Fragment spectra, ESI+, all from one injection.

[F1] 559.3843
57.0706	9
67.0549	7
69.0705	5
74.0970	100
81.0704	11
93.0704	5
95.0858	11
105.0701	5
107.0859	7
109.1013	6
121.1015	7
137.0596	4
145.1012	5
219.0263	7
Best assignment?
Small ions: 109.1013 C8H13+, 107.0859 C8H11+, 105.0701 C8H9+, 95.0858 C7H11+, 93.0704 C7H9+, 81.0704 C6H9+. Formula: undetermined. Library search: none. Retention time: 421 s.

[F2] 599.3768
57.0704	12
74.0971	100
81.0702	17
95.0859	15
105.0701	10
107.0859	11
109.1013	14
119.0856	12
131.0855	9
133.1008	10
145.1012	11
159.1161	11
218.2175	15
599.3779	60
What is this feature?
Small ions: 131.0855 C10H11+, 119.0856 C9H11+, 109.1013 C8H13+, 107.0859 C8H11+, 105.0701 C8H9+, 95.0859 C7H11+, 81.0702 C6H9+. Formula: undetermined. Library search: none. Retention time: 420 s.

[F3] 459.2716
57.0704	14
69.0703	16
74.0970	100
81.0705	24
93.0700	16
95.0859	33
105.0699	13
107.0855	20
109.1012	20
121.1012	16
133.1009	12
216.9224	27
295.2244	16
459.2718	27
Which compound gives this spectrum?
Small ions: 109.1012 C8H13+, 107.0855 C8H11+, 105.0699 C8H9+, 95.0859 C7H11+, 93.0700 C7H9+, 74.0970 C4H12N+, 69.0703 C5H9+, 57.0704 C4H9+. Formula: undetermined. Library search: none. Retention time: 420 s.

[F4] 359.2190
67.0547	6	C5H7+
74.0970	16
93.0702	7	C7H9+
95.0859	8	C7H11+
105.0702	5	C8H9+
107.0858	6	C8H11+
109.1013	6	C8H13+
119.0856	5	C9H11+
121.1013	6
137.0598	5	C8H9O2+
233.1512	8	C13H22NaO2+
331.2229	17
341.2086	9	C20H30NaO3+
359.2193	100	C20H32NaO4+ precursor
Annotation?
Best ion formula, uncertain: C20H32NaO4+. Retention time: 426 s.
Chance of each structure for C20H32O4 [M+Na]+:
  Prostaglandin A1, CCCCCC(O)C=CC1C=CC(=O)C1CCCCCCC(=O)O: 0.10
  something else: 0.90

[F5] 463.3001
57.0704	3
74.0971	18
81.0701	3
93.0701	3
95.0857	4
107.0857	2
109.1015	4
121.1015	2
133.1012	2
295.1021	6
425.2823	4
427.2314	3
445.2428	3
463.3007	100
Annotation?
Small ions: 109.1015 C8H13+, 107.0857 C8H11+, 95.0857 C7H11+, 93.0701 C7H9+, 81.0701 C6H9+. Formula: undetermined. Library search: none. Retention time: 427 s.

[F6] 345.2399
57.0706	33	C4H9+
67.0549	45	C5H7+
69.0705	25	C5H9+
79.0548	32	C6H7+
81.0704	54	C6H9+
83.0861	15	C6H11+
93.0703	66	C7H9+
95.0860	49	C7H11+
105.0702	17	C8H9+
107.0858	50	C8H11+
109.1015	26	C8H13+
121.1013	55
135.1169	29
345.2400	100	C20H34NaO3+ precursor
Annotation?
Best ion formula, uncertain: C20H34NaO3+. Retention time: 426 s.

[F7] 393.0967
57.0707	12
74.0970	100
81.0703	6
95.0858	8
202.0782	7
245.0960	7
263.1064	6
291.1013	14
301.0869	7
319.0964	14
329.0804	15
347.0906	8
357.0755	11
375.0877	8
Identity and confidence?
C22H17O7+; most likely C22H16O7 as [M+H]+. No structure assigned. Much of the strong signal is not assigned to this ion. Retention time: 425 s.

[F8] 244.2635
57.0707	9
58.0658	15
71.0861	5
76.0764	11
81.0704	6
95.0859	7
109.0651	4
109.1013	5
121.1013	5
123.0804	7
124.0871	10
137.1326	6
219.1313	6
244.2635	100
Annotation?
C15H34NO+; most likely C15H33NO as [M+H]+. No structure assigned. Retention time: 429 s.

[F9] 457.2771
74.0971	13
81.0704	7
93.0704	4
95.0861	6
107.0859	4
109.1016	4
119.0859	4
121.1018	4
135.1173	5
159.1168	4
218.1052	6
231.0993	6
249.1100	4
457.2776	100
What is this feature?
Small ions: 119.0859 C9H11+, 109.1016 C8H13+, 107.0859 C8H11+, 95.0861 C7H11+, 93.0704 C7H9+, 81.0704 C6H9+. Formula: undetermined. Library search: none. Retention time: 422 s.

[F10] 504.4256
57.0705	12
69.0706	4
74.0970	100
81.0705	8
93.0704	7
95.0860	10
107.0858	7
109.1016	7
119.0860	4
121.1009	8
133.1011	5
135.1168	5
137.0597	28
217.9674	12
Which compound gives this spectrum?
Small ions: 109.1016 C8H13+, 107.0858 C8H11+, 95.0860 C7H11+, 93.0704 C7H9+. Formula: undetermined. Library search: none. Retention time: 429 s.

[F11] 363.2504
57.0704	5	C4H9+
67.0548	4	C5H7+
69.0705	5	C5H9+
74.0971	15
81.0702	8	C6H9+
93.0702	4	C7H9+
95.0858	8	C7H11+
107.0855	8	C8H11+
109.1012	7	C8H13+
121.1013	5
145.1003	4
147.0443	4
200.0703	13
363.2506	100	C20H36NaO4+ precursor
Identity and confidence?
C20H36NaO4+; most likely C20H36O4 as [M+Na]+. No structure assigned. Retention time: 422 s.

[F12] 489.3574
57.0706	14	C4H9+
74.0970	100
81.0704	14	C6H9+
95.0861	21	C7H11+
107.0858	14	C8H11+
109.1017	18	C8H13+
119.0856	17	C9H11+
121.1014	14
133.1013	14
135.1171	13
137.0592	21	C8H9O2+
147.1168	11
189.1642	11	C14H21+
191.1793	10	C14H23+
Best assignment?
Composition C30H49O5+; not identified further. Retention time: 425 s.

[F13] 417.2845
57.0342	43	C3H5O+
57.0706	55	C4H9+
67.0549	66	C5H7+
69.0705	73	C5H9+
71.0862	44	C5H11+
81.0705	100	C6H9+
83.0861	74	C6H11+
95.0860	97	C7H11+
97.1017	46	C7H13+
109.1015	59	C8H13+
121.1014	52
123.1170	39
135.1170	57
287.2216	65	C16H31O4+
What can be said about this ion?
Best ion formula, uncertain: C22H41O7+. Retention time: 430 s.

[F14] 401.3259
57.0706	66	C4H9+
67.0549	55	C5H7+
69.0705	45	C5H9+
71.0862	27	C5H11+
74.0970	57
81.0704	100	C6H9+
83.0862	30	C6H11+
93.0703	49	C7H9+
95.0860	84	C7H11+
107.0860	40	C8H11+
109.1016	36	C8H13+
121.1014	48
135.1169	39
347.2943	44	C23H39O2+
What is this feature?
Best ion formula, uncertain: C23H45O5+. Retention time: 428 s.

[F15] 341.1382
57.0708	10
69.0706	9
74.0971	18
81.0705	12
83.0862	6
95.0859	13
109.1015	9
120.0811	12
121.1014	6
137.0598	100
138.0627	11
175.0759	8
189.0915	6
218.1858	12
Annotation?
Small ions: 137.0598 C8H9O2+, 120.0811 C8H10N+, 109.1015 C8H13+, 95.0859 C7H11+. Formula: undetermined. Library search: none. Retention time: 421 s.

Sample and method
Source given for the study: environmental samples
MS platform: Q Exactive HF
Preparation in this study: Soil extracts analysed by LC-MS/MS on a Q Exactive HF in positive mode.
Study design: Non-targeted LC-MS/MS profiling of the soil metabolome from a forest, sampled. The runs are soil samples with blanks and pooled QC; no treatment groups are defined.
Method: positive mode LC-MS/MS, Q Exactive HF
Material: forest soil
Setting: forest
Project: Tuebingen Forest Soil Meta-Metabolome
